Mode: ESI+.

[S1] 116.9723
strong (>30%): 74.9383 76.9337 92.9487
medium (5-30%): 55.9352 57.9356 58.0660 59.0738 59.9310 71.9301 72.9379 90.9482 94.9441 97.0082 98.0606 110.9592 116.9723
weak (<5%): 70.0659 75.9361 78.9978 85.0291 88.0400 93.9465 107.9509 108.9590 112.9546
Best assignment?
Reads as inorganic or metal-containing ion. Elutes at 0.6 min. Energy setting: 55.

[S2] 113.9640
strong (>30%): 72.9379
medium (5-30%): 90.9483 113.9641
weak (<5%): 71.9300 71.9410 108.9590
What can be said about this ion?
Reads as inorganic or metal-containing ion. Elutes at 0.6 min. Energy setting: 55.

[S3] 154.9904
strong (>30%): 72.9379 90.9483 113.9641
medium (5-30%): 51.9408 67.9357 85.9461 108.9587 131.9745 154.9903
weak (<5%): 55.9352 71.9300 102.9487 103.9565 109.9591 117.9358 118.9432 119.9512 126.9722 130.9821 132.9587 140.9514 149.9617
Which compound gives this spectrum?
Reads as inorganic or metal-containing ion. Elutes at 0.6 min. Energy setting: 55.

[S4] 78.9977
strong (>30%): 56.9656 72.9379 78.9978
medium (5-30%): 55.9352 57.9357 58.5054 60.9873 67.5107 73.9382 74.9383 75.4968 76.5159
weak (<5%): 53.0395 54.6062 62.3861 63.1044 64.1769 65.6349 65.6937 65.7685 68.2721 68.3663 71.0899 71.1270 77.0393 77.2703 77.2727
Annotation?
Reads as inorganic or metal-containing ion. Elutes at 0.6 min. Energy setting: 55.

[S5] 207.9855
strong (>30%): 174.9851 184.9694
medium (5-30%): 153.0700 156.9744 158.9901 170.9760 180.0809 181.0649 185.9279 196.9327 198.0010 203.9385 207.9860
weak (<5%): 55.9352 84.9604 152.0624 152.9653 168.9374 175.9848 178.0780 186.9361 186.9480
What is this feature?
Reads as inorganic or metal-containing ion. Elutes at 0.6 min. Energy setting: 55.

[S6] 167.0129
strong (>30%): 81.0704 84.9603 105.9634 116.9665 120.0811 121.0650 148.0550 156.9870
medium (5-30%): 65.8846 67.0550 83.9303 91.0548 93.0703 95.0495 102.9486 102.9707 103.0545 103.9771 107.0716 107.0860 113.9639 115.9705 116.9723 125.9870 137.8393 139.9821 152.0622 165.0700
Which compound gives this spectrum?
Reads as inorganic or metal-containing ion. Elutes at 0.6 min. Energy setting: 55.

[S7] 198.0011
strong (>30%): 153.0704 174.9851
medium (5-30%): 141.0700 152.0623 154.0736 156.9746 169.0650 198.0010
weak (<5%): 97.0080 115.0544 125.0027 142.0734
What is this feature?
Reads as calcium adduct ion (CaC5H8N3OS+). Elutes at 0.6 min. Energy setting: 55.

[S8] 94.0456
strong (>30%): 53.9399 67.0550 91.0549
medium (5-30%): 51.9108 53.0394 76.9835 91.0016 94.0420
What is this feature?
No confident formula. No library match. Elutes at 0.6 min. Energy setting: 55.

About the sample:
Organism or sample type: Bacteroides thetaiotaomicron
Mass spectrometer: Thermo Q-Exactive HF
Strain: ATCC 29148
Method: Fmoc-derivatization-LC-HRMS
Material: microbial cells
Treatment: 13C-labelled inulin tracer
Time: 24 h
Sample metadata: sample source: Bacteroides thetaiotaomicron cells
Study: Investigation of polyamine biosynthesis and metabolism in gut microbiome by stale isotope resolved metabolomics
